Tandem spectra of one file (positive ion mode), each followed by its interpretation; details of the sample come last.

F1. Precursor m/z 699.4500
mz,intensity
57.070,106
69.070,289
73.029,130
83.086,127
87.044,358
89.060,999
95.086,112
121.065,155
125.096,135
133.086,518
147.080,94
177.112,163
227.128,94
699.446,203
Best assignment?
Small ions: 95.086 C7H11+, 89.060 C4H9O2+, 87.044 C4H7O2+, 83.086 C6H11+, 73.029 C3H5O2+, 69.070 C5H9+, 57.070 C4H9+. Often a marker: 89.060 (polyethylene glycol unit); isomers are possible. Retention time: 249 s.

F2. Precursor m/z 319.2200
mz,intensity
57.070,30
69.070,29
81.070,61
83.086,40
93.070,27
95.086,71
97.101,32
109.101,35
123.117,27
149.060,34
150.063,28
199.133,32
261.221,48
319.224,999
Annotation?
Small ions: 123.117 C9H15+, 109.101 C8H13+, 97.101 C7H13+, 95.086 C7H11+, 93.070 C7H9+, 83.086 C6H11+, 81.070 C6H9+, 69.070 C5H9+, 57.070 C4H9+. Retention time: 249 s.

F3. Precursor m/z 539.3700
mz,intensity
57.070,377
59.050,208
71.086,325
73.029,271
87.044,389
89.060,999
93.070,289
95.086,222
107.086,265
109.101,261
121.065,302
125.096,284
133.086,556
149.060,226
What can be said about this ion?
Small ions: 109.101 C8H13+, 107.086 C8H11+, 95.086 C7H11+, 93.070 C7H9+, 89.060 C4H9O2+, 87.044 C4H7O2+, 73.029 C3H5O2+, 71.086 C5H11+, 59.050 C3H7O+, 57.070 C4H9+. Often a marker: 89.060 (polyethylene glycol unit); isomers are possible. Formula candidates: C29H51N2O7+ (score 0.25, explains 100%). Retention time: 249 s.

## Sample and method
Species: Homo sapiens
MS platform: Q Exactive
Time: day 4
Material: feces
Method: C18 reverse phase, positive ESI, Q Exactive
Extract: ethanol-water (9:1)
